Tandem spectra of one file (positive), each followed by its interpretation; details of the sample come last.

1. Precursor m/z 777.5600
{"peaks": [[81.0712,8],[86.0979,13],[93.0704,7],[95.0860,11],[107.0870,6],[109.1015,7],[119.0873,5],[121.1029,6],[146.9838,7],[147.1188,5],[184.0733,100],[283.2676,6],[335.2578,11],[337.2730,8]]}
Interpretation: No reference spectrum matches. No formula scored well. Small ions: 109.1015 C8H13+, 95.0860 C7H11+, 93.0704 C7H9+. RT 390 s.

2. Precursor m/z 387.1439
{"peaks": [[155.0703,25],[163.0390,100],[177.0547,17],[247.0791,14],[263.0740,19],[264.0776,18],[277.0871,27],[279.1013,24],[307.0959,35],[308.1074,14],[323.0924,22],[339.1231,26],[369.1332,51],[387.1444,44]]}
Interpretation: Ion C21H23O7+, likely [M+H]+ of C21H22O7; structure open. Estimated probability 0.73. RT 153 s.
Peak assignments: 155.0703 = C8H11O3+; 163.0390 = C9H7O3+; 177.0547 = C10H9O3+; 264.0776 = C17H12O3+•; 277.0871 = C18H13O3+; 279.1013 = C18H15O3+; 307.0959 = C19H15O4+; 323.0924 = C19H15O5+; 339.1231 = C20H19O5+; 369.1332 = C21H21O6+; 387.1444 = C21H23O7+ precursor

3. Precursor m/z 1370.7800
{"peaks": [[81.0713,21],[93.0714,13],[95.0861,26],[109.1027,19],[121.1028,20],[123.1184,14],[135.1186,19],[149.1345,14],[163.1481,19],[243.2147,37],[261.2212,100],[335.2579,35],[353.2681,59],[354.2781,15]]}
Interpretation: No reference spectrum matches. No formula scored well. Small ions: 163.1481 C12H19+, 95.0861 C7H11+. RT 292 s.

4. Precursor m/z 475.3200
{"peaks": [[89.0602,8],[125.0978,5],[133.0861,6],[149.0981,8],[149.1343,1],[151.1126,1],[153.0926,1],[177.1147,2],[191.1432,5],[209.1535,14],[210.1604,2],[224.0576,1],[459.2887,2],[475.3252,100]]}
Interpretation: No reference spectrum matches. No formula scored well. Small ions: 151.1126 C10H15O+, 133.0861 C6H13O3+, 89.0602 C4H9O2+. RT 139 s.

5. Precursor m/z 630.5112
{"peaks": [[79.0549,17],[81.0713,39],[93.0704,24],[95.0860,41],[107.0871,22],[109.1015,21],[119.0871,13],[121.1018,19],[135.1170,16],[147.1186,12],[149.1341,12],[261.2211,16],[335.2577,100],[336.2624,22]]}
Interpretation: Ion formula probably C39H68NO5+. Another ion of the same compound would help confirm this. Estimated probability 0.79. RT 405 s.
Peak assignments: 79.0549 = C6H7+; 93.0704 = C7H9+; 95.0860 = C7H11+; 109.1015 = C8H13+; 121.1018 = C9H13+; 135.1170 = C10H15+; 261.2211 = C18H29O+; 335.2577 = C21H35O3+

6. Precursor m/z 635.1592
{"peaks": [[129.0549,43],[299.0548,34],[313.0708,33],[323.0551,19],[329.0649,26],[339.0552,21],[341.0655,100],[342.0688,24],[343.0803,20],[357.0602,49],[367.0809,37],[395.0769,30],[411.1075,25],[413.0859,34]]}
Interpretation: Ion C29H31O16+, likely [M+H]+ of C29H30O16; structure open. A better scan would help confirm this. Estimated probability 0.85. RT 208 s.
Peak assignments: 129.0549 = C6H9O3+; 299.0548 = C16H11O6+; 313.0708 = C17H13O6+; 323.0551 = C18H11O6+; 329.0649 = C17H13O7+; 339.0552 = C11H15O12+; 341.0655 = C18H13O7+; 357.0602 = C18H13O8+; 367.0809 = C20H15O7+; 395.0769 = C21H15O8+; 411.1075 = C22H19O8+; 413.0859 = C21H17O9+

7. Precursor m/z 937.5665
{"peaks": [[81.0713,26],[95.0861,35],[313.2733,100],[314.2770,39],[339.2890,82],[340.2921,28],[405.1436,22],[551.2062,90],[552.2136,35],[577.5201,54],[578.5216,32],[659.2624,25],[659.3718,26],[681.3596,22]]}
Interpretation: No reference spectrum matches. No formula scored well. Small ions: 95.0861 C7H11+. RT 452 s.

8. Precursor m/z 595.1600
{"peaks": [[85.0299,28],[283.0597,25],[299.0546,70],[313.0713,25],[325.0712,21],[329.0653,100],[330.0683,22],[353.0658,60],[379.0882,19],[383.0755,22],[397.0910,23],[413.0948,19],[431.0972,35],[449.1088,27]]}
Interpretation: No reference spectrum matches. Candidate ion formulas, none certain: C26H31N2O12S+, score 0.53. Assuming C26H31N2O12S+: main product ions: 449.1088 C21H21O11+, 413.0948 C24H17N2O3S+, 379.0882 C14H19O12+. RT 113 s.

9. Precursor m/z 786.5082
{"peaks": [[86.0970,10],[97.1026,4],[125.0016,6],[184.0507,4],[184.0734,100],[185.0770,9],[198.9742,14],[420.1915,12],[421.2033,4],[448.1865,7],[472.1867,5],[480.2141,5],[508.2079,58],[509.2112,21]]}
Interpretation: Ion formula probably C45H73NO8P+. Likely class: Glycerophospholipids. Estimated probability 0.59. RT 405 s.
Peak assignments: 86.0970 = C5H12N+; 184.0734 = C5H15NO4P+; 420.1915 = C19H33O8P+•; 480.2141 = C24H35NO7P+

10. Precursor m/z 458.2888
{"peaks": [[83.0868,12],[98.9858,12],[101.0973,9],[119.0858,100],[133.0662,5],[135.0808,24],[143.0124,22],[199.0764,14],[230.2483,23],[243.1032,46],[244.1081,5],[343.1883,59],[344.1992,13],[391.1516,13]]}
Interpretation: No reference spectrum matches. No formula scored well. Small ions: 135.0808 C9H11O+, 119.0858 C9H11+. RT 283 s.

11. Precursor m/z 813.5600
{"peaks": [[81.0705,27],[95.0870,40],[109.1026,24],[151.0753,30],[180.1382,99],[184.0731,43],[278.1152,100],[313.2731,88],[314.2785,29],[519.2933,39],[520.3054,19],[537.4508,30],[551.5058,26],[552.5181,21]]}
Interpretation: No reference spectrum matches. No formula scored well. Small ions: 81.0705 C6H9+. RT 402 s.

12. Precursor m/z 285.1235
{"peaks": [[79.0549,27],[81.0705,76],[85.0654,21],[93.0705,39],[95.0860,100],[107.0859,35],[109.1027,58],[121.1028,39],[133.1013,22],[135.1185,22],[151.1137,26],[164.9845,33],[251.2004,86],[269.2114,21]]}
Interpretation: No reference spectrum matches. No formula scored well. Small ions: 133.1013 C10H13+, 107.0859 C8H11+, 95.0860 C7H11+, 93.0705 C7H9+, 85.0654 C5H9O+, 81.0705 C6H9+, 79.0549 C6H7+. RT 307 s.

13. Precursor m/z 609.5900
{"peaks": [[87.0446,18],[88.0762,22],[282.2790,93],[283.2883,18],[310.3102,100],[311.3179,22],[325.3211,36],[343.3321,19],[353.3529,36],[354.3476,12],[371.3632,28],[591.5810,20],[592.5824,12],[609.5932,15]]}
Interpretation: Ion C38H77N2O3+, likely [M+H]+ of C38H76N2O3; structure open. Likely class: Fatty Acyls. Estimated probability 0.88. RT 367 s.
Candidates for C38H76N2O3 [M+H]+, with the chance of each: CCCCCCCCCCCCCCCCCC(=O)NCCN(CCO)C(=O)CCCCCCCCCCCCCCC (in silico): 0.14; 12-hydroxy-N-[2-(octadecanoylamino)ethyl]octadecanamide, CCCCCCCCCCCCCCCCCC(=O)NCCNC(=O)CCCCCCCCCCC(O)CCCCCC: 0.03; not listed: 0.83
Peak assignments: 87.0446 = C4H7O2+; 88.0762 = C4H10NO+; 282.2790 = C18H36NO+; 310.3102 = C20H40NO+; 325.3211 = C20H41N2O+; 343.3321 = C20H43N2O2+; 353.3529 = C22H45N2O+; 371.3632 = C22H47N2O2+; 609.5932 = C38H77N2O3+ precursor

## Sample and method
Species: Zea mays
Acquired on: Q-Exactive
Health: infected
Method: Q-Exactive LC-MS/MS
Study: 3D-Maize I
Tags: Maize, Metabolomics, LC-MS/MS
Repository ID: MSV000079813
